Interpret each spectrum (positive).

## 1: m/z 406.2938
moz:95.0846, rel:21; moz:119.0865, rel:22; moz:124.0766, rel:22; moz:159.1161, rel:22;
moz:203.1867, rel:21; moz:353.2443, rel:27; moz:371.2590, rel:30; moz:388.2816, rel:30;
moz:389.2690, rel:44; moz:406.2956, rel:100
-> Best ion formula, uncertain: C24H40NO4+. Elutes at 242 s.

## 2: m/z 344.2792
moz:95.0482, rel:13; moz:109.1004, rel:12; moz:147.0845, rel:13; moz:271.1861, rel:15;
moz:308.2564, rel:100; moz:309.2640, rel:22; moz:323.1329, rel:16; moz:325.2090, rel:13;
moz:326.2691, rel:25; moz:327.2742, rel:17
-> Composition C19H38NO4+; not identified further. Elutes at 243 s.

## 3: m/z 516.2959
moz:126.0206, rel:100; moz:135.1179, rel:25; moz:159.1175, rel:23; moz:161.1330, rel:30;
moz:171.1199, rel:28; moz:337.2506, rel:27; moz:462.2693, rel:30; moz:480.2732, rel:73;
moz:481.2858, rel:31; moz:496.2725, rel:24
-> Composition C26H46NO7S+; not identified further. This scan alone may not settle the call. Elutes at 246 s.

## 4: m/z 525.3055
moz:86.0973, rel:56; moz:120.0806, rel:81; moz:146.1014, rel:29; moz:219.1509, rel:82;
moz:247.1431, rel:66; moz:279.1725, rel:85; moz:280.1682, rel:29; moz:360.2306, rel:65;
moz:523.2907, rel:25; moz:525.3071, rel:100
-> Best ion formula, uncertain: C29H41N4O5+. This scan alone may not settle the call. Elutes at 247 s.
Assigned peaks: 86.0973 = C5H12N+; 120.0806 = C8H10N+; 247.1431 = C14H19N2O2+; 279.1725 = C18H21N3+•; 280.1682 = C17H20N4+•; 525.3071 = C29H41N4O5+ precursor

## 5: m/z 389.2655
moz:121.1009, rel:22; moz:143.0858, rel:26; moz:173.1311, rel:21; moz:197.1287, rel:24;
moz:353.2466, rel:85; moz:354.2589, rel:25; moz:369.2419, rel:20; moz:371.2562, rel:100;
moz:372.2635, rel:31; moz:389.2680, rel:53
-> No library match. No confident formula. Losses from the precursor: H2O to 371.2562. Small ions: 143.0858 C11H11+, 121.1009 C9H13+. Elutes at 249 s.

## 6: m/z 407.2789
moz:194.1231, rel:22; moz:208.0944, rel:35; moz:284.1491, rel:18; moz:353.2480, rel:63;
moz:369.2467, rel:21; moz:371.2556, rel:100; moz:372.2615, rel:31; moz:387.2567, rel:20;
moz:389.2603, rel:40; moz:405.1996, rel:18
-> Likely formula C24H38O5 ([M+H]+, ion C24H39O5+). Much of the strong signal is not assigned to this ion. Elutes at 250 s.

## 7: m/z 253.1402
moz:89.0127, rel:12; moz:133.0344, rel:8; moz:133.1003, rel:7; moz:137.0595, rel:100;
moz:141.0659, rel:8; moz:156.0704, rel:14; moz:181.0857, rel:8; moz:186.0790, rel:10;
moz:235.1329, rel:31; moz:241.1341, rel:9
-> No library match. No confident formula. Elutes at 253 s.

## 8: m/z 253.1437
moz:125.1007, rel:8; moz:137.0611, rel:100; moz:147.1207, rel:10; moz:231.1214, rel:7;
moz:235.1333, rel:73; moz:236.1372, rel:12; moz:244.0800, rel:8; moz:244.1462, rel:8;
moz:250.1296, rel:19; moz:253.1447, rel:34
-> Best ion formula, uncertain: C14H21O4+. This scan alone may not settle the call. Elutes at 254 s.

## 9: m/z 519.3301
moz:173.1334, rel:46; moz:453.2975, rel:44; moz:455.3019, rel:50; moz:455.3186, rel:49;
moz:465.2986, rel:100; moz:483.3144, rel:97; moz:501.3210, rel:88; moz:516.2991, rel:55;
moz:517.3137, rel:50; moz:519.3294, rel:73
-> Best ion formula, uncertain: C30H47O7+. Elutes at 260 s.

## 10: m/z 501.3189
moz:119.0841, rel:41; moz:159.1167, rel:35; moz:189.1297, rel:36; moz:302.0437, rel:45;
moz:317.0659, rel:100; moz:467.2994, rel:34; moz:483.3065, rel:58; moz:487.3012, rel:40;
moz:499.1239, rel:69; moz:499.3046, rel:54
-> Best ion formula, uncertain: C30H45O6+. This scan alone may not settle the call. Much of the strong signal is not assigned to this ion. Elutes at 262 s.

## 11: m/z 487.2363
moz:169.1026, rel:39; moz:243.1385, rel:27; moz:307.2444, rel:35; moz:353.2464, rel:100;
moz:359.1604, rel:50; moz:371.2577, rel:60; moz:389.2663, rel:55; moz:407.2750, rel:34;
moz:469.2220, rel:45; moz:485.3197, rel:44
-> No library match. No confident formula. Elutes at 263 s.

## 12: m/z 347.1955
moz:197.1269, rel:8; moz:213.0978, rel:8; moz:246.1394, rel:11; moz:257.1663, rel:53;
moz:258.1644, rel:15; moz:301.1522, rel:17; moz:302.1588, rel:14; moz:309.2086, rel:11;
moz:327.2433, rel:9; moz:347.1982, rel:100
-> Best ion formula, uncertain: C19H27N2O4+. This scan alone may not settle the call. Elutes at 263 s.

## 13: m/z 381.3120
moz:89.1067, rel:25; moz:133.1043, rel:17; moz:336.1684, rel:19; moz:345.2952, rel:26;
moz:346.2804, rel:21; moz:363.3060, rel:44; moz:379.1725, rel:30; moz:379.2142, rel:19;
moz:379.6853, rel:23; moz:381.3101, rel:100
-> Best ion formula, uncertain: C22H41N2O3+. This scan alone may not settle the call. Much of the strong signal is not assigned to this ion. Elutes at 265 s.

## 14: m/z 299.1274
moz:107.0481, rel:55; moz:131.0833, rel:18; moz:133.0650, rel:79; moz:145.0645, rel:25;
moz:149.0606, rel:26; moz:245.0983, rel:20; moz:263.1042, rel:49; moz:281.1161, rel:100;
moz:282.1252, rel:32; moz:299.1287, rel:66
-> [M+H]+ of C18H18O4; best candidate, uncertain: Enterolactone, O=C1OCC(Cc2cccc(O)c2)C1Cc1cccc(O)c1. Elutes at 266 s.

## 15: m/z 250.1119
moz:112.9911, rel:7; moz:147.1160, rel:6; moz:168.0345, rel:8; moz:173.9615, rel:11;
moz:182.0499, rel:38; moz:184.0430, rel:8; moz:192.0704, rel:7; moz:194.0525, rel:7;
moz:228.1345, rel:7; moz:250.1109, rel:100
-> Best ion formula, uncertain: C11H16N5S+. This scan alone may not settle the call. Elutes at 266 s.

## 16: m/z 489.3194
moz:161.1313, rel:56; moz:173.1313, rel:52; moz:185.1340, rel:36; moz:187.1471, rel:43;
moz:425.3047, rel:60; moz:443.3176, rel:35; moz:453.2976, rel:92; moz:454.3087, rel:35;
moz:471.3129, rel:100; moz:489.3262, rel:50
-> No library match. No confident formula. Losses from the precursor: 2 H2O to 453.2976, CH2O2 + H2O to 425.3047. Elutes at 269 s.

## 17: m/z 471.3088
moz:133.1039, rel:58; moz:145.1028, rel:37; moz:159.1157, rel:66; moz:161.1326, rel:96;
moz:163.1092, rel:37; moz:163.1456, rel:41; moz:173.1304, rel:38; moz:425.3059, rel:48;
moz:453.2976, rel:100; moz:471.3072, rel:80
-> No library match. No confident formula. Losses from the precursor: H2O to 453.2976. Small ions: 161.1326 C12H17+. Elutes at 269 s.

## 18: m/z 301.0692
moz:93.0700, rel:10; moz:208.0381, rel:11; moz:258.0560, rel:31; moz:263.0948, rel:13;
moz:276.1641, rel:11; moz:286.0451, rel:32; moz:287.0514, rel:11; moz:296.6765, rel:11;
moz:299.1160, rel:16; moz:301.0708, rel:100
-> Composition C16H13O6+; not identified further. This scan alone may not settle the call. Elutes at 273 s.

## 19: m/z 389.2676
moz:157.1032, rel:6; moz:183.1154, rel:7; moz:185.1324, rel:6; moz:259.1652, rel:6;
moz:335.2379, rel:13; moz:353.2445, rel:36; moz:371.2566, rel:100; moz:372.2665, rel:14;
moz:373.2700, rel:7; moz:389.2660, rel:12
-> Composition C24H37O4+; not identified further. Elutes at 274 s.

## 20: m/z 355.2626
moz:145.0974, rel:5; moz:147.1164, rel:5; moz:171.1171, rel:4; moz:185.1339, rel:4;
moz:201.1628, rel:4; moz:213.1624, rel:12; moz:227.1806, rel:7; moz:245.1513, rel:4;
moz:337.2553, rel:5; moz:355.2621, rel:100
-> Composition C24H35O2+; not identified further. Elutes at 278 s.

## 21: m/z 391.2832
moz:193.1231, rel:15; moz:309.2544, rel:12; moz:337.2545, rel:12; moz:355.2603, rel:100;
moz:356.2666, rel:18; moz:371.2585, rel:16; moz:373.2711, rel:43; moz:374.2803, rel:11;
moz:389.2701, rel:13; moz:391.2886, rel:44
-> Composition C24H39O4+; not identified further. This scan alone may not settle the call. Elutes at 280 s.

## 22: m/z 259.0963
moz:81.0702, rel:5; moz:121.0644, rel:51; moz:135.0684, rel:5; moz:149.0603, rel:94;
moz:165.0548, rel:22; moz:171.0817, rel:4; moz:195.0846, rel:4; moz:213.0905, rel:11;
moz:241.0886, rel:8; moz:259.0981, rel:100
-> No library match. Ranked ion formulas (unconfirmed): C15H15O4+ (score 0.95, explains 52%). The first would be C15H14O4 as [M+H]+. If C15H15O4+: fragment formulas: 213.0905 C14H13O2+, 165.0548 C9H9O3+, 149.0603 C9H9O2+, 121.0644 C8H9O+, 81.0702 C6H9+. Losses from the precursor: CH2O2 to 213.0905. Elutes at 281 s.

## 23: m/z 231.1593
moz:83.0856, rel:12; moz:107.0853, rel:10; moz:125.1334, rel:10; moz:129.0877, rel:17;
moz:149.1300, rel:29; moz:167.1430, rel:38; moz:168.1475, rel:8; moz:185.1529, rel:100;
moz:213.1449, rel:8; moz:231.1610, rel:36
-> Likely formula C12H22O4 ([M+H]+, ion C12H23O4+). Class: Fatty Acyls. Elutes at 284 s.
Assigned peaks: 83.0856 = C6H11+; 107.0853 = C8H11+; 125.1334 = C9H17+; 167.1430 = C11H19O+; 185.1529 = C11H21O2+; 231.1610 = C12H23O4+ precursor

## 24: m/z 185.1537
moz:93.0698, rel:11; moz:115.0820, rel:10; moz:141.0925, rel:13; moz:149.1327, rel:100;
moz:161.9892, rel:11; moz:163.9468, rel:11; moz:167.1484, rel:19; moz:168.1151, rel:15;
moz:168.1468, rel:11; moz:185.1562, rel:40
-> Tentatively gamma-Undecalactone, CCCCCCCC1CCC(=O)O1 or a related isomer (C11H20O2, [M+H]+). Class: Lactones. Elutes at 284 s.
Assigned peaks: 93.0698 = C7H9+; 149.1327 = C11H17+
Candidates for C11H20O2 [M+H]+, with the chance of each: 30% delta-Undecalactone, CCCCCCC1CCCC(=O)O1; 17% CCCCCCC1(C)CCC(=O)O1; 11% gamma-Undecalactone, CCCCCCCC1CCC(=O)O1; 4% 9-Methyldecano-4-lactone, CC(C)CCCCC1CCC(=O)O1; 3% 8-butyloxocan-2-one, CCCCC1CCCCCC(=O)O1; 35% none of these

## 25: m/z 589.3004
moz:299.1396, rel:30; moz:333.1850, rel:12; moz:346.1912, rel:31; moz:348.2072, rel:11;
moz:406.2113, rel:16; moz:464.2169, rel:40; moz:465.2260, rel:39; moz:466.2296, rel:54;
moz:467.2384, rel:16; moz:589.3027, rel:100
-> Likely formula C33H40N4O6 ([M+H]+, ion C33H41N4O6+). Elutes at 289 s.
Assigned peaks: 299.1396 = C17H19N2O3+; 333.1850 = C23H25O2+; 346.1912 = C22H24N3O+; 348.2072 = C22H26N3O+; 406.2113 = C24H28N3O3+; 464.2169 = C26H30N3O5+; 589.3027 = C33H41N4O6+ precursor
Candidates for C33H40N4O6 [M+H]+, with the chance of each: 13% CC=C1C(=CC2=NC(=Cc3[nH]c(CC4NC(=O)C(CC)=C4C)c(C)c3CCC(=O)O)C(CCC(=O)O)=C2C)NC(=O)C1C (in silico); 87% none of these

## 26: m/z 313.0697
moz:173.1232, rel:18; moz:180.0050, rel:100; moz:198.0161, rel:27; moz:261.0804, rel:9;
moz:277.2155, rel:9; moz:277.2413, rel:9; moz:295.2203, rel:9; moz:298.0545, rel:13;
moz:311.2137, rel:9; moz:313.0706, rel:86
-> Best ion formula, uncertain: C17H13O6+. Elutes at 289 s.
Assigned peaks: 198.0161 = C8H6O6+•; 313.0706 = C17H13O6+ precursor
Candidates for C17H12O6 [M+H]+, with the chance of each: 24% Betavulgarin, COc1c2c(cc3occ(-c4ccccc4O)c(=O)c13)OCO2; 76% none of these

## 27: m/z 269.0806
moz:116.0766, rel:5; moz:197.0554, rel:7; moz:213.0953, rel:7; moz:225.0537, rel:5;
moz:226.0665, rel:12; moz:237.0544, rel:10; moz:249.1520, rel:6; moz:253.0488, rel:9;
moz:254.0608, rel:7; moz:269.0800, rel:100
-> Composition C16H13O4+; not identified further. Elutes at 291 s.

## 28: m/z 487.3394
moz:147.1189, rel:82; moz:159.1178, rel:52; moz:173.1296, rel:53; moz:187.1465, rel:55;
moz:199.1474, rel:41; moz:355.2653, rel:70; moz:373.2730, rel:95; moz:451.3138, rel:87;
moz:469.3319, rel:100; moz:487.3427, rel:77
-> Composition C30H47O5+; not identified further. This scan alone may not settle the call. Elutes at 292 s.

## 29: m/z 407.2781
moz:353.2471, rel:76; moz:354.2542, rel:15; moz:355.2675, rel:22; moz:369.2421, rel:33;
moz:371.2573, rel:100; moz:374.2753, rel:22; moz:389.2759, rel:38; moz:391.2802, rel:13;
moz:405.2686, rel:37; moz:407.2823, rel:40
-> Likely formula C24H38O5 ([M+H]+, ion C24H39O5+). Elutes at 296 s.

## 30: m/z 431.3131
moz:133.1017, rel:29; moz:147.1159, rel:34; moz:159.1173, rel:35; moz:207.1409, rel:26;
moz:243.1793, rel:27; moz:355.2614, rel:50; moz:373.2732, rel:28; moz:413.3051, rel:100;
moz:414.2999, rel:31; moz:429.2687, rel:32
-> Composition C27H43O4+; not identified further. This scan alone may not settle the call. Elutes at 297 s.

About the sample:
Sample origin: Mus musculus
Mass spectrometer: maXis
Preparation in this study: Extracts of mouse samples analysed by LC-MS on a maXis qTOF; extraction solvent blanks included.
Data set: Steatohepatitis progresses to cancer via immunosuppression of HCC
